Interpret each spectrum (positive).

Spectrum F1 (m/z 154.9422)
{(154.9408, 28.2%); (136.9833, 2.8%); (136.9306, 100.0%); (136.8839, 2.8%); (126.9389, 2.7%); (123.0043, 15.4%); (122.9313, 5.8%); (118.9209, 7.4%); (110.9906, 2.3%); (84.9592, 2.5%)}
Likely inorganic or metal-containing ion. Elutes at 2.2 min.

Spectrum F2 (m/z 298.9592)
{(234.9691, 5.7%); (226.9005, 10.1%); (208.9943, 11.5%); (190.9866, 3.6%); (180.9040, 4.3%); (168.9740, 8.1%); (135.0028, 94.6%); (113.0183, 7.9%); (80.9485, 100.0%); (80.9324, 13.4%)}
Likely inorganic or metal-containing ion. This scan alone may not settle the call. Elutes at 2.0 min.

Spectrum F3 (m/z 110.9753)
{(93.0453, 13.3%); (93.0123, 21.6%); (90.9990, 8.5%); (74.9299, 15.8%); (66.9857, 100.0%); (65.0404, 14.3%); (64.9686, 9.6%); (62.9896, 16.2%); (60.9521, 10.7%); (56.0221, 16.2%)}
Best ion formula, uncertain: CH3O4S+. Elutes at 2.0 min.

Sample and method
Sample origin: Mus musculus
Acquired on: 6545 Q-TOF LC/MS
Preparation in this study: BALF extracted with chloroform-methanol-water (1:3:1); Agilent 6545 Q-TOF, Poroshell 120 SB-C18 reversed-phase column, positive ESI mode, MS1 threshold 1E4, MS2 1E3.
Sample: latitude and longitude as deposited: 40.00 N, 83.02 W; material: bronchoalveolar lavage fluid; treatment: ARDS, sham treatment; health: ARDS; extract: chloroform-methanol-water (1:3:1)
Project: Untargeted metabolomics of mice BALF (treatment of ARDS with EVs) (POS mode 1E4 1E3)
